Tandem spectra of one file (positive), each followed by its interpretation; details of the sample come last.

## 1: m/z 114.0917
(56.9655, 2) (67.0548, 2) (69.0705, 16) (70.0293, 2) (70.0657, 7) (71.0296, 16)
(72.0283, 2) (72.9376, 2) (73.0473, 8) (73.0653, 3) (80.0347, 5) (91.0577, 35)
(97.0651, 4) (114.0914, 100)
By mass alone: 97.0651 C6H9O+, 73.0653 C4H9O+, 70.0657 C4H8N+, 70.0293 C3H4NO+, 69.0705 C5H9+, 67.0548 C5H7+. Formula: undetermined. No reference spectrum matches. It comes off at 536 s.

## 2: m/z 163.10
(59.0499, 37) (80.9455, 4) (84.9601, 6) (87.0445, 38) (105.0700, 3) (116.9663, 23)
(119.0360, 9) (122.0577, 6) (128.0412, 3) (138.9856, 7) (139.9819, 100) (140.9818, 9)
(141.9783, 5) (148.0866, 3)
By mass alone: 119.0360 C5H3N4+. Formula: undetermined. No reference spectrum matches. It comes off at 543 s.

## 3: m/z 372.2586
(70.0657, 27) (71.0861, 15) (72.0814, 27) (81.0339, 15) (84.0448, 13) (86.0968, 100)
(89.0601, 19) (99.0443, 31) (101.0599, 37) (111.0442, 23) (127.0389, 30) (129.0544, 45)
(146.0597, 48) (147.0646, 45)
By mass alone: 127.0389 C6H7O3+, 111.0442 C6H7O2+, 101.0599 C5H9O2+, 99.0443 C5H7O2+, 89.0601 C4H9O2+, 86.0968 C5H12N+, 84.0448 C4H6NO+, 81.0339 C5H5O+, 72.0814 C4H10N+, 71.0861 C5H11+, 70.0657 C4H8N+. Formula: undetermined. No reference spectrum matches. It comes off at 538 s.

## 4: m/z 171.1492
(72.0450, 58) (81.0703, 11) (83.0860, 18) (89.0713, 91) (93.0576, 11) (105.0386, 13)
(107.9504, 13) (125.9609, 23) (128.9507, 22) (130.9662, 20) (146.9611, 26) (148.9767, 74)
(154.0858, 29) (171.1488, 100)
By mass alone: 89.0713 C3H9N2O+, 83.0860 C6H11+, 81.0703 C6H9+, 72.0450 C3H6NO+. Formula: undetermined. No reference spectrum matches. It comes off at 542 s.

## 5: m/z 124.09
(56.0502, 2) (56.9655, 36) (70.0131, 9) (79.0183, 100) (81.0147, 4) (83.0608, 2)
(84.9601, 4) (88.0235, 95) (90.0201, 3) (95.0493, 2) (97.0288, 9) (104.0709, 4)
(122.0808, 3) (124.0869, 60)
Formula: undetermined. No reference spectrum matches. It comes off at 540 s.

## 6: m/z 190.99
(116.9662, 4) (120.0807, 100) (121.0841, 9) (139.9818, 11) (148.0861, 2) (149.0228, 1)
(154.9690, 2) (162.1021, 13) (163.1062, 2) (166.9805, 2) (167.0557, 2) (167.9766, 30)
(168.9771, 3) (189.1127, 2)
Likely inorganic or metal-containing ion. A better scan would help confirm this. It comes off at 538 s.

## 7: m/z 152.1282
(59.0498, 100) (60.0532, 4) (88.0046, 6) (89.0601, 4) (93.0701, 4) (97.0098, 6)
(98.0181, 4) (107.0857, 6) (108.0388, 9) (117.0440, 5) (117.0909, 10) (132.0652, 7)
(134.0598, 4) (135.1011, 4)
Formula: undetermined. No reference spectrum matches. It comes off at 540 s.

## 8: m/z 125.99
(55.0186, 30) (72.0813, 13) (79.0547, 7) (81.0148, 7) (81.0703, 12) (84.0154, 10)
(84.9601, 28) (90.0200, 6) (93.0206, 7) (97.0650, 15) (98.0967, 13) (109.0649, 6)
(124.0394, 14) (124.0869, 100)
Formula: undetermined. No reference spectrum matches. It comes off at 534 s.

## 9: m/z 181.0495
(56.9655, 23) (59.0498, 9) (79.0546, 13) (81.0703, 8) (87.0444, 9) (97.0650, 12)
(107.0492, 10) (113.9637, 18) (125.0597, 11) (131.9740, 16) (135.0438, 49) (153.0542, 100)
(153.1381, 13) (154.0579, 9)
By mass alone: 125.0597 C7H9O2+, 107.0492 C7H7O+, 87.0444 C4H7O2+, 81.0703 C6H9+, 79.0546 C6H7+, 59.0498 C3H7O+. Formula: undetermined. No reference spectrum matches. It comes off at 537 s.

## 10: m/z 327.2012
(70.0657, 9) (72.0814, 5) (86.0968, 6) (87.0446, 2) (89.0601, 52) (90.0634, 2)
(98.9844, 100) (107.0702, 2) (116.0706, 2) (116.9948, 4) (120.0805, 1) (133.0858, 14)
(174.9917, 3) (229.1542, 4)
By mass alone: 89.0601 C4H9O2+, 86.0968 C5H12N+, 70.0657 C4H8N+. Formula: undetermined. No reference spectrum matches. It comes off at 536 s.

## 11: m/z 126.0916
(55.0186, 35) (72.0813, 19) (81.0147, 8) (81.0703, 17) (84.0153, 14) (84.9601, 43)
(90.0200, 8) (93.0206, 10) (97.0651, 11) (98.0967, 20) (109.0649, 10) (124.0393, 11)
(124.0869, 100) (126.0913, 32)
By mass alone: 109.0649 C7H9O+, 98.0967 C6H12N+, 97.0651 C6H9O+, 81.0703 C6H9+, 72.0813 C4H10N+. Formula: undetermined. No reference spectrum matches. It comes off at 535 s.

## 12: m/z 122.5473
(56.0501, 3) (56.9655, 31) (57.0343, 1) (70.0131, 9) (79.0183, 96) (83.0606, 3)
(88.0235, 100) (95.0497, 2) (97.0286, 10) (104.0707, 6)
Formula: undetermined. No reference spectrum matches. It comes off at 539 s.

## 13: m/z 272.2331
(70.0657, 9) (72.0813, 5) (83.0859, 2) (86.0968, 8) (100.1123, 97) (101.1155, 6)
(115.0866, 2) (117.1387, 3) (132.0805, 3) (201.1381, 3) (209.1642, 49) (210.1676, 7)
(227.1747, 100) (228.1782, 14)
By mass alone: 100.1123 C6H14N+, 86.0968 C5H12N+, 72.0813 C4H10N+, 70.0657 C4H8N+. Formula: undetermined. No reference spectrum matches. It comes off at 539 s.

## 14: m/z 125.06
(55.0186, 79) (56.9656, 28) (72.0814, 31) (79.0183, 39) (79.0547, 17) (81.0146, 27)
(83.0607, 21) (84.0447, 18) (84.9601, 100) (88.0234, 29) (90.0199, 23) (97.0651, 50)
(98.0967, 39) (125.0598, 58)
By mass alone: 97.0651 C6H9O+, 84.0447 C4H6NO+, 83.0607 C4H7N2+, 79.0547 C6H7+, 79.0183 C5H3O+. Formula: undetermined. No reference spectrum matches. It comes off at 534 s.

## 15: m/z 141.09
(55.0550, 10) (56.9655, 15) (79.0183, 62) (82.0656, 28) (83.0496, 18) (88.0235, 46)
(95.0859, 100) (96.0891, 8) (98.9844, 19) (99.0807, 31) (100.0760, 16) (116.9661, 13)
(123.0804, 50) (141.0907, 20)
By mass alone: 123.0804 C8H11O+, 100.0760 C5H10NO+, 99.0807 C6H11O+, 95.0859 C7H11+, 83.0496 C5H7O+, 82.0656 C5H8N+, 55.0550 C4H7+. Formula: undetermined. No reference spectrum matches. It comes off at 543 s.

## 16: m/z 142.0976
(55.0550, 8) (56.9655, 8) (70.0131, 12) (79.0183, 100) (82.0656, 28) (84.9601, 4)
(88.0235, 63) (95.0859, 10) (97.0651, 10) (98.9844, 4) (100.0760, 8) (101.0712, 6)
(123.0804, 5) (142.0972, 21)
By mass alone: 101.0712 C4H9N2O+, 100.0760 C5H10NO+, 97.0651 C6H9O+, 95.0859 C7H11+, 82.0656 C5H8N+, 55.0550 C4H7+. Formula: undetermined. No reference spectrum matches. It comes off at 541 s.

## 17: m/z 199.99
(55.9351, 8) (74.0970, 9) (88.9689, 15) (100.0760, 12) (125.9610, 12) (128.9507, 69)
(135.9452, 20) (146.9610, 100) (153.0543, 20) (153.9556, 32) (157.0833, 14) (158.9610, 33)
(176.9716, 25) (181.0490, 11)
Likely inorganic or metal-containing ion. It comes off at 535 s.

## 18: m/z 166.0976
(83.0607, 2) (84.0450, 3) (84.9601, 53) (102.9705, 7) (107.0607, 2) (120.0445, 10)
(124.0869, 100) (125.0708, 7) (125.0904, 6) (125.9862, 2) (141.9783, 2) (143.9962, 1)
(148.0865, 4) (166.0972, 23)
By mass alone: 124.0869 C6H10N3+. Formula: undetermined. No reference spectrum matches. It comes off at 540 s.

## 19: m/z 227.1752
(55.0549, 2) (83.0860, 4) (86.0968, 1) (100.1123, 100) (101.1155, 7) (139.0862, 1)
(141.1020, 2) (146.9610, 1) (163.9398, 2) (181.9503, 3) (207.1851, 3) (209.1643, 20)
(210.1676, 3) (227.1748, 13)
By mass alone: 100.1123 C6H14N+. Formula: undetermined. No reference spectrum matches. It comes off at 537 s.

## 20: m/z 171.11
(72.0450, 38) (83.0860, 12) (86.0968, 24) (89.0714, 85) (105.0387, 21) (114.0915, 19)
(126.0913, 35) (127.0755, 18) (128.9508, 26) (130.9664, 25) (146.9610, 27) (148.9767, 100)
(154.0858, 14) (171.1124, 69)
By mass alone: 89.0714 C3H9N2O+, 86.0968 C5H12N+. Formula: undetermined. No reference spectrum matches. It comes off at 539 s.

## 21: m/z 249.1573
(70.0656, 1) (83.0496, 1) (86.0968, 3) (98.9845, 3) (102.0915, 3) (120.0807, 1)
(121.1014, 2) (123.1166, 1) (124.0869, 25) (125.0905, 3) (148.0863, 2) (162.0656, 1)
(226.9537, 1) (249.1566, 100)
By mass alone: 121.1014 C9H13+, 102.0915 C5H12NO+, 86.0968 C5H12N+, 83.0496 C5H7O+. Formula: undetermined. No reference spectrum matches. It comes off at 539 s.

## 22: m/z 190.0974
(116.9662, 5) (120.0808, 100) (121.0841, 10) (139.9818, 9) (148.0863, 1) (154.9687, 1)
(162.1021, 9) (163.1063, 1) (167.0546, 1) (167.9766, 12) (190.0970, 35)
By mass alone: 120.0808 C8H10N+. Formula: undetermined. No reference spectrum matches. It comes off at 537 s.

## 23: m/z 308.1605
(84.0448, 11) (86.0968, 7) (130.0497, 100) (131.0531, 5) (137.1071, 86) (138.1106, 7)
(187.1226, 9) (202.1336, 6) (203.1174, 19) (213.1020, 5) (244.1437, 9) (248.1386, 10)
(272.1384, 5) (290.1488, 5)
By mass alone: 130.0497 C5H8NO3+, 86.0968 C5H12N+, 84.0448 C4H6NO+. Formula: undetermined. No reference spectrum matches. It comes off at 539 s.

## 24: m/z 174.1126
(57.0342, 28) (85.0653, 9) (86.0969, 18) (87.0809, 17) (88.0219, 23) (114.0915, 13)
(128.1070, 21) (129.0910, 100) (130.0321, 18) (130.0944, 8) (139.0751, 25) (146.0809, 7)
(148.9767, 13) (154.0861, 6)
By mass alone: 129.0910 C7H13O2+, 128.1070 C7H14NO+, 114.0915 C6H12NO+, 87.0809 C5H11O+, 86.0969 C5H12N+, 85.0653 C5H9O+, 57.0342 C3H5O+. Formula: undetermined. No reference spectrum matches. It comes off at 543 s.

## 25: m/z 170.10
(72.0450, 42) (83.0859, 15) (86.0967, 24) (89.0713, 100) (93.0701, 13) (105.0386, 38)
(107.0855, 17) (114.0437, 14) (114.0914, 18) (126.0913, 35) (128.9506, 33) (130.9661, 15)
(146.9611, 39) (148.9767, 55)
By mass alone: 107.0855 C8H11+, 93.0701 C7H9+, 89.0713 C3H9N2O+, 86.0967 C5H12N+, 83.0859 C6H11+. Formula: undetermined. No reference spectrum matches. It comes off at 540 s.

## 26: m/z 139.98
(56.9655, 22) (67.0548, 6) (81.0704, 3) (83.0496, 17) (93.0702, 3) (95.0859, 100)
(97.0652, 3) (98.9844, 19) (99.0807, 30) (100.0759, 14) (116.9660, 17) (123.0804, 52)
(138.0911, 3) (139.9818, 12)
Formula: undetermined. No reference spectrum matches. It comes off at 543 s.

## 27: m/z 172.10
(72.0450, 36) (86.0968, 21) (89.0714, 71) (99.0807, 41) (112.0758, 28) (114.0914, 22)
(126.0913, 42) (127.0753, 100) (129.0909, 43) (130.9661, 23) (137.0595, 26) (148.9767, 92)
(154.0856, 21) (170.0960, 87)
Formula: undetermined. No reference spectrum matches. It comes off at 537 s.

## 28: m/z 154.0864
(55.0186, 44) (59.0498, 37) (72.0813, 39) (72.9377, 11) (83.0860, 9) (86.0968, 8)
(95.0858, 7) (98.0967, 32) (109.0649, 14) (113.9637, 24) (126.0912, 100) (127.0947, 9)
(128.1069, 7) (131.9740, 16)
By mass alone: 109.0649 C7H9O+, 98.0967 C6H12N+, 95.0858 C7H11+, 83.0860 C6H11+, 72.0813 C4H10N+, 59.0498 C3H7O+, 55.0186 C3H3O+. Formula: undetermined. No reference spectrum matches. It comes off at 535 s.

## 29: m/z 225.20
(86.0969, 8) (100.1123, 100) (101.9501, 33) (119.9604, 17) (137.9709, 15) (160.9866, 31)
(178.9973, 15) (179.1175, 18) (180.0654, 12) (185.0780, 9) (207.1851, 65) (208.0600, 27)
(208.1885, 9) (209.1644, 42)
Formula: undetermined. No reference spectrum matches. It comes off at 543 s.

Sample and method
Source: Nostoc punctiforme
MS platform: Q Exactive
Study design: Nostoc punctiforme wild type and a pks2 knockout mutant were grown on nitrogen-replete (BG11) and nitrogen-free (BG110) agar. Colonies and surrounding agar were extracted to compare metabolite profiles between mutant and wild type.
Preparation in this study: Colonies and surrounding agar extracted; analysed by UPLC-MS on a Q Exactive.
Medium: BG110 agar (no nitrogen)
Genotype: pks2 knockout
Strain: ATCC 29133 (PCC 73102)
Extract: colony and surrounding agar
Dataset: Nostoc punctiforme ATCC 29133
